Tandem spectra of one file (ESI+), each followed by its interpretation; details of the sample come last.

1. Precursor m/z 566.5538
264.267 (100, C18H34N+), 548.528 (39), 549.546 (31), 548.485 (23), 282.272 (20), 252.275 (17), 550.542 (14), 265.276 (13), 564.471 (13), 530.531 (12, C36H68NO+), 263.222 (10), 283.269 (10), 549.945 (10), 265.232 (9)
A weak lead: Cer 36:1;O2, C36H71NO3, [M+H]+. This scan alone may not settle the call. Retention 8.8 min.

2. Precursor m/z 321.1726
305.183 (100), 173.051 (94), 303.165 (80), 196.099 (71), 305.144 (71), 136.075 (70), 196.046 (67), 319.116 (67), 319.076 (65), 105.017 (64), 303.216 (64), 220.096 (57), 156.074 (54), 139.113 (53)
Precursor loses H2O to 303.165. Fragments with one fitting formula: 139.113 C9H15O+, 105.017 C3H5O4+. Retention 3.5 min.

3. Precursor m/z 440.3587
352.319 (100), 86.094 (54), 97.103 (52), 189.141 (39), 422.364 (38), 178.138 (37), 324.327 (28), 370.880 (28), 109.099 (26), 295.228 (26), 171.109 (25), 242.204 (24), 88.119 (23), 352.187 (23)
Best ion formula, uncertain: C30H47O2+. The selected precursor is its M+1 isotope peak. Retention 8.3 min.

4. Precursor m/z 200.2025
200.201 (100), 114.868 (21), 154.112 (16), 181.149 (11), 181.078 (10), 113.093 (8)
Best ion formula, uncertain: C12H26NO+. This scan alone may not settle the call. Retention 3.4 min.

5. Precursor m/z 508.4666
490.459 (100, C32H60NO2+), 262.252 (96, C18H32N+), 264.270 (59, C18H34N+), 490.385 (25), 492.446 (24, C31H58NO3+), 491.470 (20), 280.250 (19), 263.255 (17), 280.280 (15), 210.188 (14), 472.454 (14, C32H58NO+), 469.354 (12), 219.200 (11), 252.271 (11, C17H34N+)
Likely formula C32H61NO3 ([M+H]+, ion C32H62NO3+). Retention 8.9 min.

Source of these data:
Organism or sample type: Homo sapiens
Instrument: maXis
Sample metadata: method: reverse phase C18, positive ESI, maXis II; material: skin swab; clinical group: deceased; extract: 80% methanol; treatment: decomposition of donor body outdoors
Title: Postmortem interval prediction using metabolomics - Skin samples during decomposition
